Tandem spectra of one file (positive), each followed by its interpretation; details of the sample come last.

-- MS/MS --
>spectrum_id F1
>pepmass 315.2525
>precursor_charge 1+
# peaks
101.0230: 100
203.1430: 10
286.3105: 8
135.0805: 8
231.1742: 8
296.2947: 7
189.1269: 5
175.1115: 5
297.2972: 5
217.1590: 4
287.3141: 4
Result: Fragments with one fitting formula: 101.0230 C4H5O3+. RT = 1565 s

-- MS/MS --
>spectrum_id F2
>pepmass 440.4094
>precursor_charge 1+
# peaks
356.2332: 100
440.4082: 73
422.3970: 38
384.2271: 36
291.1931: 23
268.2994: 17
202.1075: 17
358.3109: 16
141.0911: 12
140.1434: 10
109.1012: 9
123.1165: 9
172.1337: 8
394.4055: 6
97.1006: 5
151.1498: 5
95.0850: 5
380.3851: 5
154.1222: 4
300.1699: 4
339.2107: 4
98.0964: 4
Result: Fragments with one fitting formula: 172.1337 C9H18NO2+, 141.0911 C8H13O2+, 140.1434 C9H18N+, 123.1165 C9H15+, 109.1012 C8H13+, 97.1006 C7H13+. RT = 1555 s

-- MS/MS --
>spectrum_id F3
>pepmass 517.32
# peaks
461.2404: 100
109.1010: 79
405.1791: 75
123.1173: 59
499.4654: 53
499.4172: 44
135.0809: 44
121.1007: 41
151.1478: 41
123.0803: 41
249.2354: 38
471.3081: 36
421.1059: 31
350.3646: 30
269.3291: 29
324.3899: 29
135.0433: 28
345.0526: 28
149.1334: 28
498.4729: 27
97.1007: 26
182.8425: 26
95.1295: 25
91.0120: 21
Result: Fragments with one fitting formula: 151.1478 C11H19+, 135.0809 C9H11O+, 123.1173 C9H15+, 123.0803 C8H11O+, 121.1007 C9H13+, 109.1010 C8H13+, 97.1007 C7H13+. RT = 1568 s

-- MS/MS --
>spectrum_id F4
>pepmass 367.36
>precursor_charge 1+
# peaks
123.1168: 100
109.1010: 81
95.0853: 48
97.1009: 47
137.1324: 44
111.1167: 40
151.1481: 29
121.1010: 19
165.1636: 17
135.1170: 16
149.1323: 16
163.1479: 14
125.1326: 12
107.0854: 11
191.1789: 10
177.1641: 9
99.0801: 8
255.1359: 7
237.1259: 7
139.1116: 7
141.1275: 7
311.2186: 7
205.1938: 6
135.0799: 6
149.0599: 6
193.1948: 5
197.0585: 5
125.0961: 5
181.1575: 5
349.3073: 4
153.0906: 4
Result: Fragments with one fitting formula: 165.1636 C12H21+, 163.1479 C12H19+, 151.1481 C11H19+, 149.1323 C11H17+, 141.1275 C9H17O+, 139.1116 C9H15O+, 137.1324 C10H17+, 135.1170 C10H15+, 125.1326 C9H17+, 123.1168 C9H15+, 121.1010 C9H13+, 111.1167 C8H15+, 109.1010 C8H13+, 107.0854 C8H11+, 97.1009 C7H13+, 95.0853 C7H11+. RT = 1555 s

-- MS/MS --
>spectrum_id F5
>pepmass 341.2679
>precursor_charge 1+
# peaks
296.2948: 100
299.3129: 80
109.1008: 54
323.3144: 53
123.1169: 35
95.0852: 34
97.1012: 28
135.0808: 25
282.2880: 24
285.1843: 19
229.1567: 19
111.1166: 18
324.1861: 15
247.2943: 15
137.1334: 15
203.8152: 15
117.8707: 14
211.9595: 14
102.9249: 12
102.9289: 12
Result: Fragments with one fitting formula: 135.0808 C9H11O+, 123.1169 C9H15+, 111.1166 C8H15+, 109.1008 C8H13+, 97.1012 C7H13+, 95.0852 C7H11+. RT = 1589 s

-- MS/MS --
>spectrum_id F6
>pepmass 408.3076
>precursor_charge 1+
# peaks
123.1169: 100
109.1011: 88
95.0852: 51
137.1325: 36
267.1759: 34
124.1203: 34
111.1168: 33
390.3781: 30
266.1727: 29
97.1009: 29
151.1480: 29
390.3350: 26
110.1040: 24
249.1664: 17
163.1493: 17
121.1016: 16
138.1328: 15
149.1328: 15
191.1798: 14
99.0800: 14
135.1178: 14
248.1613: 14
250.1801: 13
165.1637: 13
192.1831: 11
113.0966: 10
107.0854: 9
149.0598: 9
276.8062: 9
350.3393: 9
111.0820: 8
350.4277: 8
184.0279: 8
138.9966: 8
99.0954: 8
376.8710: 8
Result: Fragments with one fitting formula: 165.1637 C12H21+, 151.1480 C11H19+, 149.1328 C11H17+, 137.1325 C10H17+, 123.1169 C9H15+, 121.1016 C9H13+, 113.0966 C7H13O+, 111.1168 C8H15+, 109.1011 C8H13+, 107.0854 C8H11+, 97.1009 C7H13+, 95.0852 C7H11+. RT = 1576 s

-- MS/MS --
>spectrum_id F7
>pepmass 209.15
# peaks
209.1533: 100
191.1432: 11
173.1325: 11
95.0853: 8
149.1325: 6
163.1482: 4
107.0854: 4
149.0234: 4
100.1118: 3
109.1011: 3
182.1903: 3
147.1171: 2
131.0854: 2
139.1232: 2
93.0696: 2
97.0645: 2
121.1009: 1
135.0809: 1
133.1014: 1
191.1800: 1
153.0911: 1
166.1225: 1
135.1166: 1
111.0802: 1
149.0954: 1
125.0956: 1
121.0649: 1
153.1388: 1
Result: Fragments with one fitting formula: 100.1118 C6H14N+. RT = 1518 s

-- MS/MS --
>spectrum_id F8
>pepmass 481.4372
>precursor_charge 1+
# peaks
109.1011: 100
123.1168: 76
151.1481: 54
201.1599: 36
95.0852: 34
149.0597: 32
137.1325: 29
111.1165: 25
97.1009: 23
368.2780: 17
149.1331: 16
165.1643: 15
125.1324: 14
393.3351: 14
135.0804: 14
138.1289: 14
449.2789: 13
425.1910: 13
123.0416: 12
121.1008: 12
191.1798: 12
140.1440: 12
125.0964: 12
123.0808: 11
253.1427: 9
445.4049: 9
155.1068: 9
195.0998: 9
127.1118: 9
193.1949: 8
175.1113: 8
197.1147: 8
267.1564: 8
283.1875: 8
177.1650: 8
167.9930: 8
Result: Fragments with one fitting formula: 165.1643 C12H21+, 155.1068 C9H15O2+, 151.1481 C11H19+, 149.1331 C11H17+, 140.1440 C9H18N+, 137.1325 C10H17+, 135.0804 C9H11O+, 127.1118 C8H15O+, 125.1324 C9H17+, 125.0964 C8H13O+, 123.1168 C9H15+, 123.0808 C8H11O+, 121.1008 C9H13+, 111.1165 C8H15+, 109.1011 C8H13+, 97.1009 C7H13+, 95.0852 C7H11+. RT = 1547 s

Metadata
Species: Homo sapiens
Instrument: LTQ Orbitrap Velos
Treatment: icMERS-CoV infection
Time: 48 h
Method: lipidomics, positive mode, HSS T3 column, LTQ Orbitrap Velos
Extract: MPLEx chloroform phase (lipids)
Material: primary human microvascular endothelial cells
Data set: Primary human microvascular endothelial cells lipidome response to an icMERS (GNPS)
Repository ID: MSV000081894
